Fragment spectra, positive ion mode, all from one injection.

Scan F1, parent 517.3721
517.371	999	C26H54NaO8+ precursor
349.181	9	C14H30NaO8+ (loss of C12H24)
297.280	34	C19H37O2+
184.074	9
Annotation: Ion formula probably C26H54NaO8+. Another ion of the same compound would help confirm this. Estimated probability 0.63. Eluted at 7.2 min.

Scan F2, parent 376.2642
376.262	103	C26H34NO+ precursor
249.162	45	C19H21+ (loss of C7H13NO)
185.133	82	C14H17+ (loss of C12H17NO)
171.117	42	C13H15+
160.121	56
159.117	628	C12H15+
157.101	55	C12H13+
146.105	126
145.101	999	C11H13+
131.085	154	C10H11+
120.088	73
119.085	650	C9H11+
117.069	258	C9H9+
86.061	217	C4H8NO+
Annotation: Ion C26H34NO+, likely [M+H]+ of C26H33NO; structure open. Estimated probability 0.88. Eluted at 7.5 min.

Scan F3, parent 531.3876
531.387	999	C27H56NaO8+ precursor
409.321	5
313.309	6
312.299	20
311.295	144	C20H39O2+
144.062	12
102.092	17
Annotation: Ion formula probably C27H56NaO8+. Another ion of the same compound would help confirm this. Estimated probability 0.72. Eluted at 7.5 min.

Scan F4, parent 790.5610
790.571	41
788.618	43
726.563	43
725.559	107
666.483	86
606.551	57
605.548	119	C39H73O4+ (loss of C3H8NO6P)
604.541	29
603.535	38
542.487	57
185.076	67
184.073	999	C5H15NO4P+
146.982	33
86.097	32
Annotation: Ion C42H81NO10P+, likely [M+H]+ of C42H80NO10P; structure open. This scan alone may not settle the call. Estimated probability 0.83. Eluted at 8.3 min.

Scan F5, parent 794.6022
794.603	81	C46H85NO7P+ precursor
732.500	27
726.563	48
725.556	102
667.492	37
666.485	107	C38H69NO6P+ (loss of C8H16O)
655.569	37
651.536	51	C43H71O4+ (loss of C3H14NO3P)
606.555	67	C35H77NO4P+ (loss of C11H8O3)
542.495	42	C36H64NO2+
185.076	62
184.073	999	C5H15NO4P+
146.982	48
86.097	27
Annotation: Probably PC O-38:5, C46H84NO7P, as [M+H]+. Estimated probability 0.80. Eluted at 8.5 min.

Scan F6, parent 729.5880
727.571	50
726.558	78
669.501	29
668.492	80
667.489	117
666.483	38
544.500	57
543.494	104
542.491	44
339.288	78	C21H39O3+
185.076	49
184.073	999	C5H15NO4P+
146.982	56
86.097	28
Annotation: Tentatively the lipid SM 36:2;O2 (C41H81N2O6P, [M+H]+). Estimated probability 0.61. Eluted at 8.5 min.

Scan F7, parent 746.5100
746.512	136	C41H74NNaO7P+ precursor
704.467	48
703.470	122	C39H69NaO7P+ (loss of C2H5N)
609.524	51
603.531	89
602.526	156
387.287	90
364.261	51
361.274	209	C23H37O3+
279.268	53	C19H35O+
185.076	62
184.073	999
164.008	75	C2H8NNaO4P+
120.966	49
Annotation: Ion formula probably C41H74NNaO7P+. Estimated probability 0.59. Eluted at 8.7 min.

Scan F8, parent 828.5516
828.552	360	C46H80NNaO8P+ precursor
826.596	38
771.488	40
770.483	128
769.479	265	C43H71NaO8P+ (loss of C3H9N)
647.495	56
646.490	160
645.486	357
624.509	38
623.501	84
185.077	57
184.073	999
146.982	276	C2H5NaO4P+
86.097	74	C5H12N+
Annotation: Ion formula probably C46H80NNaO8P+. Estimated probability 0.89. Eluted at 8.7 min.

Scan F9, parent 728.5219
728.522	764	C38H76NNaO8P+ precursor
670.452	202
669.448	507	C35H67NaO8P+ (loss of C3H9N)
668.500	177
666.484	101
546.458	147
545.455	412
544.506	97
542.492	111
524.477	143
523.473	390	C33H63O4+
184.073	474
146.981	999	C2H5NaO4P+
86.097	107	C5H12N+
Annotation: Ion C38H76NNaO8P+, likely [M+Na]+ of C38H76NO8P; structure open. Estimated probability 0.71. Eluted at 9.0 min.

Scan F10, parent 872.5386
806.558	114
805.555	509	C46H80NO8P+•
804.554	999
804.454	39
747.486	54
746.484	165
745.479	330
623.493	35
622.488	132
621.486	295
599.503	54
184.072	81
146.982	143	C2H5NaO4P+
86.096	37
Annotation: Ion formula probably C47H80NNaO10P+. Another ion of the same compound would help confirm this. Estimated probability 0.57. Eluted at 9.0 min.

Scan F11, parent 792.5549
792.566	33
790.571	59
782.576	33
731.494	36
728.515	48
655.566	42	C43H75O4+ (loss of C2H4NO4P)
653.542	65
652.539	230
651.538	560	C43H71O4+ (loss of C2H8NO4P)
621.487	44
605.549	54	C39H73O4+ (loss of C6H6NO4P)
185.076	42
184.073	999	C5H15NO4P+
146.981	154
Annotation: Ion formula probably C45H79NO8P+. Likely class: Glycerophospholipids. This scan alone may not settle the call. Estimated probability 0.84. Eluted at 9.2 min.

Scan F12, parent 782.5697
782.569	117	C44H81NO8P+ precursor
780.552	149
723.493	26
722.481	41
721.479	97
599.498	21
598.490	40
597.486	96
576.508	23
575.504	56	C37H67O4+
185.076	63
184.073	999	C5H15NO4P+
146.981	183
86.097	30
Annotation: Ion formula probably C44H81NO8P+. Likely class: Glycerophospholipids. Estimated probability 0.70. Eluted at 9.4 min.

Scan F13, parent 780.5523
780.552	373	C42H80NNaO8P+ precursor
723.490	52	C39H73NaO8P+ (loss of C3H7N)
722.481	96
721.478	227	C39H71NaO8P+ (loss of C3H9N)
599.498	45
598.489	90
597.486	210
577.515	26
576.508	39
575.504	103	C37H67O4+
185.076	52
184.073	999
146.981	349	C2H5NaO4P+
86.097	45	C5H12N+
Annotation: Ion formula probably C42H80NNaO8P+. Estimated probability 0.62. Eluted at 9.4 min.

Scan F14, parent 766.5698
766.571	200	C44H81NO7P+ precursor
755.543	66
754.534	113
721.484	79
708.506	102	C41H73O7P+•
707.504	165	C41H72O7P+ (loss of C3H9N)
695.458	75
628.540	232
627.536	682	C41H71O4+ (loss of C3H10NO3P)
186.075	77
185.077	67
184.073	999	C5H15NO4P+
146.982	348
86.097	81	C5H12N+
Annotation: Ion formula probably C44H81NO7P+. This scan alone may not settle the call. Estimated probability 0.76. Eluted at 9.4 min.

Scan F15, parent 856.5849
856.583	999	C48H84NNaO8P+ precursor
854.571	75
799.526	150
798.511	468	C45H76NaO8P+•
797.514	584
675.527	169
674.522	443
673.517	922
651.528	195
365.312	82
305.982	273
207.998	87	C3H8NNaO6P+
184.073	420
146.981	661	C2H5NaO4P+
Annotation: Tentatively the lipid PC 40:6 (C48H84NO8P, [M+Na]+). Estimated probability 0.54. Eluted at 9.4 min.

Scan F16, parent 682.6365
682.637	601	C42H84NO5+ precursor
679.458	53
325.318	52
313.298	53
312.298	235
312.257	54
311.295	999	C20H39O2+
298.280	190
297.279	772	C19H37O2+
284.271	49
283.262	306	C18H35O2+
Annotation: Ion formula probably C42H84NO5+. Estimated probability 0.64. Eluted at 9.4 min.
Ranked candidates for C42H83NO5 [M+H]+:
CCCCCCCCCCCCCCCCCC(=O)OCCN(CCO)CCOC(=O)CCCCCCCCCCCCCCCCC: 30%
other: 70%

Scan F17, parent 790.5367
790.536	200	C45H77NO8P+ precursor
780.554	84
747.492	111	C43H72O8P+ (loss of C2H5N)
653.548	91	C43H73O4+ (loss of C2H4NO4P)
651.534	160	C43H71O4+ (loss of C2H6NO4P)
650.522	114
649.518	228	C43H69O4+ (loss of C2H8NO4P)
627.536	73	C41H71O4+ (loss of C4H6NO4P)
605.549	78	C39H73O4+ (loss of C6H4NO4P)
603.536	73	C39H71O4+ (loss of C6H6NO4P)
184.073	999	C5H15NO4P+
164.008	202
146.983	200
120.966	78
Annotation: Ion formula probably C45H77NO8P+. This scan alone may not settle the call. Estimated probability 0.69. Eluted at 9.5 min.

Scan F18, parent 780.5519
780.552	721	C42H80NNaO8P+ precursor
723.492	124	C39H73NaO8P+ (loss of C3H7N)
722.480	204
721.477	469	C39H71NaO8P+ (loss of C3H9N)
599.497	102
598.488	227
597.487	488
577.517	61
576.504	91
575.504	243	C37H67O4+
184.073	999
164.992	61	C2H7NaO5P+
146.981	915	C2H5NaO4P+
86.097	105	C5H12N+
Annotation: Ion formula probably C42H80NNaO8P+. Estimated probability 0.62. Eluted at 10.0 min.

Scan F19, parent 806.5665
806.568	775	C46H81NO8P+ precursor
780.556	67	C44H79NO8P+ (loss of C2H2)
749.508	172	C43H74O8P+ (loss of C3H7N)
748.489	258	C42H71NO8P+ (loss of C4H10)
747.495	542	C43H72O8P+ (loss of C3H9N)
624.506	189
623.501	567
601.518	230	C39H69O4+
265.962	83
226.952	285
184.072	693	C5H15NO4P+
164.993	83
146.982	999
86.097	106
Annotation: Ion formula C46H81NO8P+; adduct and structure open. Likely class: Glycerophospholipids. Estimated probability 0.95. Eluted at 10.2 min.

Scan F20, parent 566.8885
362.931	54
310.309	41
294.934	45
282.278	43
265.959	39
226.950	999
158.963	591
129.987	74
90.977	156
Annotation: Reads as inorganic or metal-containing ion. Estimated probability 0.80. Eluted at 10.4 min.

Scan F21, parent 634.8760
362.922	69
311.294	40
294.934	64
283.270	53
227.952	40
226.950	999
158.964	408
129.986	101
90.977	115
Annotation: Reads as inorganic or metal-containing ion. Estimated probability 0.80. Eluted at 10.5 min.

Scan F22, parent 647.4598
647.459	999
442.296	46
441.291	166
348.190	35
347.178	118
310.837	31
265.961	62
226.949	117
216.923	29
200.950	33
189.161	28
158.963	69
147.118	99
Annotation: Ion C42H64O3P+, likely [M+H]+ of C42H63O3P; structure open. Eluted at 10.8 min.

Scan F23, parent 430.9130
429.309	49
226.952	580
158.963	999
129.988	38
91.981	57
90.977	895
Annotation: Reads as inorganic or metal-containing ion. Estimated probability 0.80. Eluted at 10.9 min.

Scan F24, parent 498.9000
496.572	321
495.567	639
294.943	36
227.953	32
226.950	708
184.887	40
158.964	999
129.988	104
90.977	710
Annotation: Reads as inorganic or metal-containing ion. Estimated probability 0.80. Eluted at 10.9 min.

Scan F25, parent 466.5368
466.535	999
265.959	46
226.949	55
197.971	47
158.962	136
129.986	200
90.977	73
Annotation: Reads as inorganic or metal-containing ion. Estimated probability 0.80. Eluted at 10.9 min.

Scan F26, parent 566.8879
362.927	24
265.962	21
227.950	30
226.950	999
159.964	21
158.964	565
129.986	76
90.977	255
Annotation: Reads as inorganic or metal-containing ion. Estimated probability 0.80. Eluted at 11.0 min.

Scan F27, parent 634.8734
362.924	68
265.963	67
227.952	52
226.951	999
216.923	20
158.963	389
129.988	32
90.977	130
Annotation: Reads as inorganic or metal-containing ion. Estimated probability 0.80. Eluted at 11.1 min.

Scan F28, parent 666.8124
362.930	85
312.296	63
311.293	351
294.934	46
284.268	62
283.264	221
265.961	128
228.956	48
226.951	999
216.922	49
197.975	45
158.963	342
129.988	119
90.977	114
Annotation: Reads as inorganic or metal-containing ion. Estimated probability 0.80. Eluted at 11.2 min.

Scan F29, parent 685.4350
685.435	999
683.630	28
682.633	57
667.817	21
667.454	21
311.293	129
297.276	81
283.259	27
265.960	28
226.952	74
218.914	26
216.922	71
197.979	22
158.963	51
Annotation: Ion formula C42H63NaO4P+; adduct and structure open. Another ion of the same compound would help confirm this. Eluted at 11.3 min.

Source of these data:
Acquired on: impact
Sample: blank injection
Method: C18 RP-UHPLC positive maXis Impact
Keywords: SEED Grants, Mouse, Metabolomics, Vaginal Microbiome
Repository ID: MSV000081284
